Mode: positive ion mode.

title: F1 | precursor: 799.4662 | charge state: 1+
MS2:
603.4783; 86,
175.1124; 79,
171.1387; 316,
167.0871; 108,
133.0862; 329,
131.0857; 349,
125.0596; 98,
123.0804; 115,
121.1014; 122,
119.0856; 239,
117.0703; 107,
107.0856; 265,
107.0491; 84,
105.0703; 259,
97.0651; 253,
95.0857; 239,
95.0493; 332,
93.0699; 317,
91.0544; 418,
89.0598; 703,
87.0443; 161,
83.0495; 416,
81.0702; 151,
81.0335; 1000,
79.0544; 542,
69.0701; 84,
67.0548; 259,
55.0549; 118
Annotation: Ion C36H72NaO17+, likely [M+Na]+ of C36H72O17; structure open. Another ion of the same compound would help confirm this. Confidence 0.89. Retention 4.7 min.
Peak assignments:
55.0549 = C4H7+
67.0548 = C5H7+
69.0701 = C5H9+
79.0544 = C6H7+
81.0335 = C5H5O+
81.0702 = C6H9+
83.0495 = C5H7O+
87.0443 = C4H7O2+
89.0598 = C4H9O2+
91.0544 = C7H7+
93.0699 = C7H9+
95.0493 = C6H7O+
95.0857 = C7H11+
97.0651 = C6H9O+
105.0703 = C8H9+
107.0491 = C7H7O+
107.0856 = C8H11+
117.0703 = C9H9+
119.0856 = C9H11+
121.1014 = C9H13+
123.0804 = C8H11O+
125.0596 = C7H9O2+
131.0857 = C10H11+
171.1387 = C10H19O2+
175.1124 = C12H15O+

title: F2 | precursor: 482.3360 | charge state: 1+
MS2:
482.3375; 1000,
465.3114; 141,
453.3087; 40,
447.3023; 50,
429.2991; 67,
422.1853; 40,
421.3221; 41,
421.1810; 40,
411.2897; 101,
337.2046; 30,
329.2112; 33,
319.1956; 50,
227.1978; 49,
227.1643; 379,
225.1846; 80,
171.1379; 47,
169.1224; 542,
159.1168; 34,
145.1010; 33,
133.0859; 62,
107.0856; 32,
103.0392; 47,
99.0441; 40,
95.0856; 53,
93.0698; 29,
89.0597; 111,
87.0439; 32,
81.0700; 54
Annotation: Neutral losses: NH3 to 465.3114. Small ions: 159.1168 C12H15+, 145.1010 C11H13+, 107.0856 C8H11+, 103.0392 C4H7O3+, 95.0856 C7H11+, 93.0698 C7H9+, 89.0597 C4H9O2+, 87.0439 C4H7O2+, 81.0700 C6H9+. Retention 4.8 min.

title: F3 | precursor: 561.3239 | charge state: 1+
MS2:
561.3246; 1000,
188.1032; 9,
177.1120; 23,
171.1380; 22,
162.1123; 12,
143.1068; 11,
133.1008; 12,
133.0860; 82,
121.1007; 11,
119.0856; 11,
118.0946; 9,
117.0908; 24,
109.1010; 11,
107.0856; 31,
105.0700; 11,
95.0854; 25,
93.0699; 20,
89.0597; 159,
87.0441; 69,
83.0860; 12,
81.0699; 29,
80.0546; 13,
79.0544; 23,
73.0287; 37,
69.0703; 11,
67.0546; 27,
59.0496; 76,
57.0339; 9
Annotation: Ion C26H50NaO11+, likely [M+Na]+ of C26H50O11; structure open. Another ion of the same compound would help confirm this. Confidence 0.88. Retention 4.9 min.
Peak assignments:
57.0339 = C3H5O+
59.0496 = C3H7O+
67.0546 = C5H7+
69.0703 = C5H9+
73.0287 = C3H5O2+
79.0544 = C6H7+
81.0699 = C6H9+
83.0860 = C6H11+
87.0441 = C4H7O2+
89.0597 = C4H9O2+
93.0699 = C7H9+
95.0854 = C7H11+
105.0700 = C8H9+
107.0856 = C8H11+
109.1010 = C8H13+
117.0908 = C6H13O2+
119.0856 = C9H11+
121.1007 = C9H13+
143.1068 = C8H15O2+
171.1380 = C10H19O2+
177.1120 = C8H17O4+
561.3246 = precursor

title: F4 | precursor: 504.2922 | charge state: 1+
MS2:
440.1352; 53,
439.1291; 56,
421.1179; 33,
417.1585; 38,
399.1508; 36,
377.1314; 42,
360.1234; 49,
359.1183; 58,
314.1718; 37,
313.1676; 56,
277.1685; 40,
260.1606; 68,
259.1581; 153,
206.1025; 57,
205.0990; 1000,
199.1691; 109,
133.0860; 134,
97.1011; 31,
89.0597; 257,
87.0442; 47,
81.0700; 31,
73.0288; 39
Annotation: Small ions: 89.0597 C4H9O2+. Ranked ion formulas (unconfirmed): C26H43NNaO7+ (67% of fragment height). Retention 5.0 min.

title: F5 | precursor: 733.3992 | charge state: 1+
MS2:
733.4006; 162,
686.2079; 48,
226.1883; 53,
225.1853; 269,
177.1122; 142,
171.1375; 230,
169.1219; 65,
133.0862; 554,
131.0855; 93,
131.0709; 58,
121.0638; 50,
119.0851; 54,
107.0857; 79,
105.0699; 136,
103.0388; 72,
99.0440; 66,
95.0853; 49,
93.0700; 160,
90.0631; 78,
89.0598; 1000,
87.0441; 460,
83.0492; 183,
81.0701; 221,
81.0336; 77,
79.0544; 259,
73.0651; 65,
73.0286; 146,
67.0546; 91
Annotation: Best ion formula, uncertain: C34H62NaO15+. Another ion of the same compound would help confirm this. Confidence 0.58. Retention 5.1 min.
Peak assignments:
67.0546 = C5H7+
73.0286 = C3H5O2+
73.0651 = C4H9O+
79.0544 = C6H7+
81.0336 = C5H5O+
81.0701 = C6H9+
83.0492 = C5H7O+
87.0441 = C4H7O2+
89.0598 = C4H9O2+
93.0700 = C7H9+
95.0853 = C7H11+
99.0440 = C5H7O2+
103.0388 = C4H7O3+
105.0699 = C8H9+
107.0857 = C8H11+
119.0851 = C9H11+
121.0638 = C8H9O+
131.0709 = C6H11O3+
131.0855 = C10H11+
169.1219 = C10H17O2+
171.1375 = C10H19O2+
177.1122 = C8H17O4+
225.1853 = C14H25O2+
733.4006 = precursor

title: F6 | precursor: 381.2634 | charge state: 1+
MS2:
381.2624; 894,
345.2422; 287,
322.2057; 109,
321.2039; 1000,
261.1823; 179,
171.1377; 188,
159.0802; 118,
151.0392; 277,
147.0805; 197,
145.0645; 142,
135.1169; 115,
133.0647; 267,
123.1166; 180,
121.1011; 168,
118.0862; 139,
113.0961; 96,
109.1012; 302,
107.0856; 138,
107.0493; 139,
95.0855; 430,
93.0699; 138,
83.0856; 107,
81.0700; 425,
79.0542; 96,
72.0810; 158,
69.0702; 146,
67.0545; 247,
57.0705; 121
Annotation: Best ion formula, uncertain: C22H37O5+. Confidence 0.86. Retention 6.3 min.
Ranked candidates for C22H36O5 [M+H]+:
Limaprost, CCCCC(C)CC(O)C=CC1C(O)CC(=O)C1CCCCC=CC(=O)O (0.08)
CC1C=C(CCCCCCCCCCCCC2C(=O)OC(C)C2O)C(=O)O1 (0.04)
other (0.88)
Peak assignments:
57.0705 = C4H9+
67.0545 = C5H7+
69.0702 = C5H9+
79.0542 = C6H7+
81.0700 = C6H9+
83.0856 = C6H11+
93.0699 = C7H9+
95.0855 = C7H11+
107.0493 = C7H7O+
107.0856 = C8H11+
109.1012 = C8H13+
113.0961 = C7H13O+
121.1011 = C9H13+
123.1166 = C9H15+
133.0647 = C9H9O+
135.1169 = C10H15+
145.0645 = C10H9O+
147.0805 = C10H11O+
151.0392 = C8H7O3+
159.0802 = C11H11O+
171.1377 = C10H19O2+
345.2422 = C22H33O3+ (loss of 2 H2O)
381.2624 = precursor

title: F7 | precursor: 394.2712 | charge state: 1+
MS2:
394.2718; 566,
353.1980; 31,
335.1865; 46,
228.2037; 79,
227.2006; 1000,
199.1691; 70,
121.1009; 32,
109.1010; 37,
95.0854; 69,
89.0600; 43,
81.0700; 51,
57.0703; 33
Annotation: Small ions: 95.0854 C7H11+, 81.0700 C6H9+. Ranked ion formulas (unconfirmed): C19H41NO5P+ (81% of fragment height). Retention 6.8 min.

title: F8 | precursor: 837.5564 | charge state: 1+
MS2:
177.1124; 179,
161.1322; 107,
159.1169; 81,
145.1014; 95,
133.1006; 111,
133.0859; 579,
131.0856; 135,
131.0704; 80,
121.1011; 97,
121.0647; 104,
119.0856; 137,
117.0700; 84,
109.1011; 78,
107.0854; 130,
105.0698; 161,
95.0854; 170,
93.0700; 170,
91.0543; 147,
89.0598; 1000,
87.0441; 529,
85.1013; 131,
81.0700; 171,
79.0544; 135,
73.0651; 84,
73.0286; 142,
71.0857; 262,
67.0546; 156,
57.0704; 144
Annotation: Small ions: 161.1322 C12H17+, 159.1169 C12H15+, 145.1014 C11H13+, 131.0856 C10H11+, 131.0704 C6H11O3+, 121.1011 C9H13+, 119.0856 C9H11+, 117.0700 C9H9+, 109.1011 C8H13+, 107.0854 C8H11+, 105.0698 C8H9+, 95.0854 C7H11+, 93.0700 C7H9+, 91.0543 C7H7+, 89.0598 C4H9O2+, 87.0441 C4H7O2+, 85.1013 C6H13+, 81.0700 C6H9+, 79.0544 C6H7+, 73.0651 C4H9O+, 73.0286 C3H5O2+, 71.0857 C5H11+, 67.0546 C5H7+, 57.0704 C4H9+. Retention 7.5 min.

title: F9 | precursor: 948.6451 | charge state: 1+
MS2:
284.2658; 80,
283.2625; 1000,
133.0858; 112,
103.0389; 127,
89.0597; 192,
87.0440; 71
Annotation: Small ions: 103.0389 C4H7O3+, 89.0597 C4H9O2+, 87.0440 C4H7O2+. Retention 7.7 min.

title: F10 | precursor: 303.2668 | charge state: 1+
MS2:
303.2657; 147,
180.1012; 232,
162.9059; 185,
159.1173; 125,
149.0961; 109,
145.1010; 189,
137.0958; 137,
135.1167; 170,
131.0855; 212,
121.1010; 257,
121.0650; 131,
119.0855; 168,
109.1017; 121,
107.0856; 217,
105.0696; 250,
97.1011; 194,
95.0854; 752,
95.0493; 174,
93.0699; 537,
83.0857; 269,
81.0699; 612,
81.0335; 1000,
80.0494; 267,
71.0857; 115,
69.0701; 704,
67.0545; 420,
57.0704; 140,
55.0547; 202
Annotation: Best ion formula, uncertain: C21H35O+. Another ion of the same compound would help confirm this. Confidence 0.53. Retention 7.8 min.
Peak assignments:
55.0547 = C4H7+
57.0704 = C4H9+
67.0545 = C5H7+
69.0701 = C5H9+
71.0857 = C5H11+
81.0335 = C5H5O+
81.0699 = C6H9+
83.0857 = C6H11+
93.0699 = C7H9+
95.0493 = C6H7O+
95.0854 = C7H11+
97.1011 = C7H13+
105.0696 = C8H9+ (loss of C13H26O)
107.0856 = C8H11+ (loss of C13H24O)
109.1017 = C8H13+ (loss of C13H22O)
119.0855 = C9H11+ (loss of C12H24O)
121.0650 = C8H9O+ (loss of C13H26)
121.1010 = C9H13+ (loss of C12H22O)
131.0855 = C10H11+ (loss of C11H24O)
135.1167 = C10H15+ (loss of C11H20O)
137.0958 = C9H13O+ (loss of C12H22)
145.1010 = C11H13+ (loss of C10H22O)
149.0961 = C10H13O+ (loss of C11H22)
159.1173 = C12H15+ (loss of C9H20O)
303.2657 = precursor

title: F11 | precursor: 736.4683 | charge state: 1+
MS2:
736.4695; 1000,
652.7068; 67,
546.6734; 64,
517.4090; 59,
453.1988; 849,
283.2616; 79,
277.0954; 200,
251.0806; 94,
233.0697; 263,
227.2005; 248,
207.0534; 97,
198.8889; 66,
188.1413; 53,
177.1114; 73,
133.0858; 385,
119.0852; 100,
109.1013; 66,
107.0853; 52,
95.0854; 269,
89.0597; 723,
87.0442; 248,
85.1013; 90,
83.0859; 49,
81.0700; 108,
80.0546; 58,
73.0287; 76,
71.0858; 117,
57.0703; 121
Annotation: Small ions: 119.0852 C9H11+, 109.1013 C8H13+, 107.0853 C8H11+, 95.0854 C7H11+, 89.0597 C4H9O2+, 87.0442 C4H7O2+, 85.1013 C6H13+, 83.0859 C6H11+, 81.0700 C6H9+, 73.0287 C3H5O2+, 71.0858 C5H11+, 57.0703 C4H9+. Retention 7.9 min.

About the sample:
Organism or sample type: Homo sapiens
MS platform: Q Exactive
Study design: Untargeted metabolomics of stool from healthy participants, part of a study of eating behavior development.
Extract: ethanol-water (9:1)
Method: C18 RP-UHPLC, Q Exactive, positive mode
Material: stool
Clinical group: healthy
Title: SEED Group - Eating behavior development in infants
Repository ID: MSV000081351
